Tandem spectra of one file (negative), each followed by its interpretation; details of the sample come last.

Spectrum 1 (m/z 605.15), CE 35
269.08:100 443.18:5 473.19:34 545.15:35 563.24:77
Best ion formula, uncertain: C28H29O15-. This spectrum alone may not be enough to confirm it. Elutes at 82.1 min.

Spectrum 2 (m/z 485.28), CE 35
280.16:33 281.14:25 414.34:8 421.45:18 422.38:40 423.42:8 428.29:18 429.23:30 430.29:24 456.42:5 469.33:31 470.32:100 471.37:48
Best ion formula, uncertain: C29H42O4P-. This spectrum alone may not be enough to confirm it. Elutes at 82.2 min.

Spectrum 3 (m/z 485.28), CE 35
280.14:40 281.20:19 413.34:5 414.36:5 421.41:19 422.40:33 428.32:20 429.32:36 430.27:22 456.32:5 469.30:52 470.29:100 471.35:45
Best ion formula, uncertain: C29H42O4P-. This spectrum alone may not be enough to confirm it. Elutes at 82.2 min.

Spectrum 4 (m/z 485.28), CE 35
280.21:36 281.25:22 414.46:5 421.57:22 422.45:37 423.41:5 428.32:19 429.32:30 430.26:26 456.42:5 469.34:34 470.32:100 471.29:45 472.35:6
Best ion formula, uncertain: C29H42O4P-. This spectrum alone may not be enough to confirm it. Elutes at 82.3 min.

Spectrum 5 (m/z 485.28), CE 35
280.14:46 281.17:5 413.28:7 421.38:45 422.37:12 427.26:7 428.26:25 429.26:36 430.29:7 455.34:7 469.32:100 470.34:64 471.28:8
Best ion formula, uncertain: C29H42O4P-. This spectrum alone may not be enough to confirm it. Elutes at 82.5 min.

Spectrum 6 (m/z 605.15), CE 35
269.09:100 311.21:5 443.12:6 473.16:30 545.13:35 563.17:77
Best ion formula, uncertain: C28H29O15-. This spectrum alone may not be enough to confirm it. Elutes at 82.5 min.

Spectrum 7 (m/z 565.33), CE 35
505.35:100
Best ion formula, uncertain: C27H51NO9P-. The selected precursor is its M+1 isotope peak. Elutes at 82.5 min.

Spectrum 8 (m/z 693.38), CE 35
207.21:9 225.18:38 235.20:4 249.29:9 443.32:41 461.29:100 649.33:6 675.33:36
Best ion formula, uncertain: C37H57O12-. This scan alone may not settle the call. Confidence 0.78. Elutes at 82.5 min.

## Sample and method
Listed for the study as a whole: Petroselinum crispum, blank sample
MS platform: LTQ-FT (Thermo Fisher Scientific)
This injection: cultivar: Paramount; tissue: shoot; treatment: greenhouse grown, 15N labeled
Data set: LC-MS analysis of parsley
